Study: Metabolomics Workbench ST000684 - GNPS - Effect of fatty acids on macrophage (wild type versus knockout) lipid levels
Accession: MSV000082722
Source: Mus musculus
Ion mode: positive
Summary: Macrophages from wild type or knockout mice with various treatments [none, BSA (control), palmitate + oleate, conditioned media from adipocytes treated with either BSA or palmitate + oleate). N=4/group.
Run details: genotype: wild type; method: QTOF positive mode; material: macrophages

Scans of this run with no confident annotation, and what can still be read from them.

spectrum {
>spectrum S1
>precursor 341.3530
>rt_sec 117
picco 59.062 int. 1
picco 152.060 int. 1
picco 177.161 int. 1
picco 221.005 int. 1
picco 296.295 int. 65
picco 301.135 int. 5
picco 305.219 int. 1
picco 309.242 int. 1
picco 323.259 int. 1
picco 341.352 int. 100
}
Neutral losses: C2H7N to 296.295. [M+H]+ of C21H44N2O; probably N-[3-(dimethylamino)propyl]hexadecanamide, CCCCCCCCCCCCCCCC(=O)NCCCN(C)C or a near isomer. Class: Fatty Acyls.
Ranked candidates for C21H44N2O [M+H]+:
  72% N-[3-(dimethylamino)propyl]hexadecanamide, CCCCCCCCCCCCCCCC(=O)NCCCN(C)C
  28% not listed

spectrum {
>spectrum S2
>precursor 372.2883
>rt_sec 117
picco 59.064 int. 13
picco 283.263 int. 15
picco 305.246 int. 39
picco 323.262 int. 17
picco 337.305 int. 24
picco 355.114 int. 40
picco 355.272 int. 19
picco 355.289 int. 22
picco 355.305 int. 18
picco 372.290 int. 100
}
No confident formula. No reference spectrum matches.

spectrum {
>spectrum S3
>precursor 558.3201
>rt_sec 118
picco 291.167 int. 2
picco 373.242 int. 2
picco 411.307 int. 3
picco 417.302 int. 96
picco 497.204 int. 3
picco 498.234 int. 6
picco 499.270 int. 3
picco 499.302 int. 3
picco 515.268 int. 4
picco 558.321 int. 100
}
Neutral losses: C2H8NO4P to 417.302. Best ion formula, uncertain: C28H49NO8P+. A better scan would help confirm this.

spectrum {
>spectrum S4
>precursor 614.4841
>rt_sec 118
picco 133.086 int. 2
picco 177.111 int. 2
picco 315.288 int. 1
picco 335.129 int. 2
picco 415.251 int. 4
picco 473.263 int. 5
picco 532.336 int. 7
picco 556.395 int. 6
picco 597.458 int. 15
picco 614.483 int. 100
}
Neutral losses: NH3 to 597.458. Ion C31H68NO10+, likely [M+NH4]+ of C31H64O10; structure open. Class: Organooxygen compounds.
Ranked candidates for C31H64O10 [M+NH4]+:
  33% CCCCCCCCCCCCCOCCOCCOCCOCCOCCOCCOCCOCCOCCO
  20% CC(C)CCCCCCCCCCOCCOCCOCCOCCOCCOCCOCCOCCOCCO
  6% CCCCCCCCCCC(C)COCCOCCOCCOCCOCCOCCOCCOCCOCCO
  41% not listed

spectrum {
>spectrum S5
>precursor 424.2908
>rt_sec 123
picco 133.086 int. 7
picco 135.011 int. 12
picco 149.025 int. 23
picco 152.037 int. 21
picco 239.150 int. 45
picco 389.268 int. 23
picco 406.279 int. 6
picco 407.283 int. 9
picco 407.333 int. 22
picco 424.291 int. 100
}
Neutral losses: H2O to 406.279. Fragments with one fitting formula: 133.086 C6H13O3+. Often a marker: 133.086 (polyethylene glycol unit); isomers are possible. No confident formula. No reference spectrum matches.

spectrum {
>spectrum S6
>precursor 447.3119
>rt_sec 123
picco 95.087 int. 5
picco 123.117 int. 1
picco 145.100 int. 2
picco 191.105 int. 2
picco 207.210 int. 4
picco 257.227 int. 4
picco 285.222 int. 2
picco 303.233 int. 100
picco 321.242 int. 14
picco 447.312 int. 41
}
Fragment formulas: 321.242 C20H33O3+, 303.233 C20H31O2+, 207.210 C15H27+. Tentatively CC(C)CCCC(C)C1CCC2C(=CC(=O)OC3(C)CCC(O)CC3=O)C(=O)CCC21C (C27H42O5, [M+H]+).
Ranked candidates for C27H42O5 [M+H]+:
  69% CC(C)CCCC(C)C1CCC2C(=CC(=O)OC3(C)CCC(O)CC3=O)C(=O)CCC21C
  31% not listed

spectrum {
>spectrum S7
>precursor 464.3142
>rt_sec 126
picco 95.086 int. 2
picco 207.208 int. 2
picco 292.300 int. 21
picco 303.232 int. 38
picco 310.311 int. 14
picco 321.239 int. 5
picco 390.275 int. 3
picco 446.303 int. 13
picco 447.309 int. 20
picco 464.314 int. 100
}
Neutral losses: H2O to 446.303. Main product ions: 310.311 C20H40NO+, 303.232 C20H31O2+, 292.300 C20H38N+. A weak lead: LPE O-18:2, C23H46NO6P, [M+H]+.

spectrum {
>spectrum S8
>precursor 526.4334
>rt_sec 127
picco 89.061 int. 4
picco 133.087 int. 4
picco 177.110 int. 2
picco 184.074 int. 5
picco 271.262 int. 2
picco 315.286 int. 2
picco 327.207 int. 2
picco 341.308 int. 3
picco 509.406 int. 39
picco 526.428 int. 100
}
Neutral losses: NH3 to 509.406. Fragments with one fitting formula: 133.087 C6H13O3+. Formula candidates: C31H57N3NaO2+, score 0.08. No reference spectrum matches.
